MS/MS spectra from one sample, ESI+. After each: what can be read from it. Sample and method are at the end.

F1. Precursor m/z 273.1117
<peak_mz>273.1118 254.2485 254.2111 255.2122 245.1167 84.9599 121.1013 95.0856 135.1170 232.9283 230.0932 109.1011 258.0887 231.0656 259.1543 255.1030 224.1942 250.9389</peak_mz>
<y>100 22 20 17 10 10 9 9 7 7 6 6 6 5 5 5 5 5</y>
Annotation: Best ion formula, uncertain: C16H17O4+. Elutes at 487 s.

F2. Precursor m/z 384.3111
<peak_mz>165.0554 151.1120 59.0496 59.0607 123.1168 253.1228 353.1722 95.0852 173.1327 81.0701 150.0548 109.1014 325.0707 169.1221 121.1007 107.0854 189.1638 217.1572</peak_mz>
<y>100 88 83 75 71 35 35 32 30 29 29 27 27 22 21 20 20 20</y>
<annotation>"C9H9O3+" "C10H15O+" "C3H7O+" "" "C9H15+" "" "" "C7H11+" "C13H17+" "C6H9+" "C8H8NO2+" "C8H13+" "" "C10H17O2+" "C9H13+" "C8H11+" "C14H21+" ""</annotation>
Annotation: Best ion formula, uncertain: C22H42NO4+. (p = 0.76). Elutes at 494 s.

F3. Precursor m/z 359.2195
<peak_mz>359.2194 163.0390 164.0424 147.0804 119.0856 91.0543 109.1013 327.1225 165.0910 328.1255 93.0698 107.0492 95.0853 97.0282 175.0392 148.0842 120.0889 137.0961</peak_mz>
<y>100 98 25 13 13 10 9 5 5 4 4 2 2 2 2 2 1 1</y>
<annotation>"C20H32NaO4+ (precursor)" "C9H7O3+" "" "C10H11O+" "C9H11+" "C7H7+" "C8H13+" "" "C10H13O2+" "" "" "" "" "" "" "" "" ""</annotation>
Annotation: Likely formula C20H32O4 ([M+Na]+, ion C20H32NaO4+). (p = 0.89). Elutes at 496 s.

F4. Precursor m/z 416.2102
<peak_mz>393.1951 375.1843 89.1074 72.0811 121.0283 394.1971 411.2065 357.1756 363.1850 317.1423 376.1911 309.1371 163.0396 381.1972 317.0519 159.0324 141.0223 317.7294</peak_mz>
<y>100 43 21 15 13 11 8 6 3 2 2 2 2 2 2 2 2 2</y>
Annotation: Fragments with one fitting formula: 89.1074 C4H13N2+, 72.0811 C4H10N+. Elutes at 496 s.

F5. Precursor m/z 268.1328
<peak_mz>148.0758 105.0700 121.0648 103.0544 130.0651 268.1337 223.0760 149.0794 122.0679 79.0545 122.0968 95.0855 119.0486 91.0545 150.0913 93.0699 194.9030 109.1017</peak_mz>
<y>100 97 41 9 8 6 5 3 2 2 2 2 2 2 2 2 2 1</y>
<annotation>"C9H10NO+" "C8H9+" "C8H9O+" "C8H7+" "C9H8N+" "C17H18NO2+ (precursor)" "C15H11O2+ (loss of C2H7N)" "" "" "" "" "" "" "" "" "" "" ""</annotation>
Annotation: Likely formula C17H17NO2 ([M+H]+, ion C17H18NO2+). (p = 0.73). Elutes at 497 s.

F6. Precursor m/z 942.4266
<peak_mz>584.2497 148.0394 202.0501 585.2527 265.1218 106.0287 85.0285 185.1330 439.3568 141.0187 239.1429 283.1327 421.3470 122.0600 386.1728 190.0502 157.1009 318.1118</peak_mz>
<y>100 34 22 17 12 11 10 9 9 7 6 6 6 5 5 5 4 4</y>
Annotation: Fragments with one fitting formula: 141.0187 C6H5O4+, 122.0600 C7H8NO+, 85.0285 C4H5O2+. Elutes at 500 s.

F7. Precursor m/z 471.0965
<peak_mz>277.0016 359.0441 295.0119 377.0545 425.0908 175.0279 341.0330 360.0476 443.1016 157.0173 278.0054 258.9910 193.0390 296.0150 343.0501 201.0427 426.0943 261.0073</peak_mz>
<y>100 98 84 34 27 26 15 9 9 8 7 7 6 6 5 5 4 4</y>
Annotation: Candidate ion formulas, none certain: C21H19N4O7S+ 0.09. Neutral losses: CH2O2 to 425.0908. Elutes at 504 s.

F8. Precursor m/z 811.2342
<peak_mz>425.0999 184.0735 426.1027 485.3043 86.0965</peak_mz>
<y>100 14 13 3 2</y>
<annotation>"C21H22KO7+" "C9H12O4+•" "" "" ""</annotation>
Annotation: Best ion formula, uncertain: C42H44KO14+. Another ion of the same compound would help confirm this. (p = 0.67). Elutes at 505 s.

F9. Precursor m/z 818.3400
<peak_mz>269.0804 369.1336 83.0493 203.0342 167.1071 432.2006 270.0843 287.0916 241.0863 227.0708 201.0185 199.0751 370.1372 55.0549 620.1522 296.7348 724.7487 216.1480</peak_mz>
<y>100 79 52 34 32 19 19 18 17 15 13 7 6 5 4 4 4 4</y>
<annotation>"C16H13O4+" "C21H21O6+" "C5H7O+" "C11H7O4+" "C10H15O2+" "C23H30NO7+" "" "C16H15O5+" "C15H13O3+" "C14H11O3+" "" "C13H11O2+" "" "C4H7+" "" "" "" ""</annotation>
Annotation: Likely formula C22H24O7 ([2M+NH4]+, ion C44H52NO14+). Likely class: Coumarins and derivatives. Another ion of the same compound would help confirm this. (p = 0.84). Elutes at 506 s.

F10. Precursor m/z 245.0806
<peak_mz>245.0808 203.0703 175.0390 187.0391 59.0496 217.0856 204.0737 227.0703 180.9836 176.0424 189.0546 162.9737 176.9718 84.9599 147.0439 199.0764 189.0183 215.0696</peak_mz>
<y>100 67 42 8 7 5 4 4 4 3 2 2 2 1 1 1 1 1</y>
<annotation>"C14H13O4+ (precursor)" "C12H11O3+ (loss of C2H2O)" "C10H7O3+ (loss of C4H6O)" "C11H7O3+ (loss of C3H6O)" "C3H7O+" "C13H13O3+ (loss of CO)" "" "C14H11O3+ (loss of H2O)" "" "" "" "" "" "" "" "" "" ""</annotation>
Annotation: [M+H-H2O]+ of C14H14O5; best candidate, uncertain: Khellactone, CC1(C)Oc2ccc3ccc(=O)oc3c2C(O)C1O. Likely class: Coumarins and derivatives. (p = 0.61). Elutes at 514 s.
Possible structures for C14H14O5 [M+H-H2O]+ (probability): Khellactone, CC1(C)Oc2ccc3ccc(=O)oc3c2C(O)C1O, p=61% | CC1(C)Oc2c(ccc3ccc(=O)oc23)C(O)C1O, p=5% | CC1(C)Oc2ccc3c(=O)ccoc3c2C(O)C1O, p=4% | not listed, p=30%

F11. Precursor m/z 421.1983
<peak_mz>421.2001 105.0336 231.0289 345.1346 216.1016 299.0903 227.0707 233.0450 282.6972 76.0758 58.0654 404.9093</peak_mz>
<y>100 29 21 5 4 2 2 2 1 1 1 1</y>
<annotation>"C24H30NaO5+ (precursor)" "C7H5O+" "C12H7O5+" "" "" "" "C14H11O3+" "C12H9O5+" "" "" "" ""</annotation>
Annotation: Likely formula C24H30O5 ([M+Na]+, ion C24H30NaO5+). Another ion of the same compound would help confirm this. (p = 0.71). Elutes at 515 s.

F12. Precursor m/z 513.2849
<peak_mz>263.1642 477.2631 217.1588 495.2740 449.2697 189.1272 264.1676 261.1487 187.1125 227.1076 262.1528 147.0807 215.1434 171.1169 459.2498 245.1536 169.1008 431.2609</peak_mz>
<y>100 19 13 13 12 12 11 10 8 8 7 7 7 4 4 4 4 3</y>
<annotation>"C16H23O3+" "C30H37O5+ (loss of 2 H2O)" "C15H21O+" "C30H39O6+ (loss of H2O)" "C29H37O4+ (loss of CH2O2 + H2O)" "C13H17O+" "" "C16H21O3+" "C13H15O+" "C15H15O2+" "" "C10H11O+" "C15H19O+" "C13H15+" "" "" "" ""</annotation>
Annotation: Likely formula C30H40O7 ([M+H]+, ion C30H41O7+). (p = 0.89). Elutes at 522 s.

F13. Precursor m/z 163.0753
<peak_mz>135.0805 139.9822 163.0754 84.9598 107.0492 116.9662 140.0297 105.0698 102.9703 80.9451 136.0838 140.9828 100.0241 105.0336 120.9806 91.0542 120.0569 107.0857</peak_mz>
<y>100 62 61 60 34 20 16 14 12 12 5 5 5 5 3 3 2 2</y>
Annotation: Composition C10H11O2+; not identified further. Elutes at 529 s.

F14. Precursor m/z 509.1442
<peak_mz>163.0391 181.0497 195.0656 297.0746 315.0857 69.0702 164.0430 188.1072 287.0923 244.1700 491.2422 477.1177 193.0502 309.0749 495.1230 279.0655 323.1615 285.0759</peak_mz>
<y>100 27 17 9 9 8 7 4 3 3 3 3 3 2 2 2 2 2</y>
<annotation>"C9H7O3+" "C9H9O4+" "C10H11O4+" "" "C17H15O6+" "C5H9+" "" "" "" "" "" "" "" "" "" "" "" ""</annotation>
Annotation: Likely formula C27H24O10 ([M+H]+, ion C27H25O10+). (p = 0.71). Elutes at 529 s.

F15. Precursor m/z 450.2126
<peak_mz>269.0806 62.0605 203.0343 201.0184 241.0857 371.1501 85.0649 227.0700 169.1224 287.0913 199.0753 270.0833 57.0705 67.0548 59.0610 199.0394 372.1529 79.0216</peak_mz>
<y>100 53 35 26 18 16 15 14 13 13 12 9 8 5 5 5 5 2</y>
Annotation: Fragments with one fitting formula: 169.1224 C10H17O2+, 85.0649 C5H9O+, 67.0548 C5H7+, 62.0605 C2H8NO+, 57.0705 C4H9+. Elutes at 537 s.

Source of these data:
Mass spectrometer: Q-Exactive plus
Material: NIH standard mixture
Dose: concentration level 1
Run type: standard
Method: MS1 resolution 35K, TOP4
Project: MassFuser evaluation - NIH and NIST datasets
Tags: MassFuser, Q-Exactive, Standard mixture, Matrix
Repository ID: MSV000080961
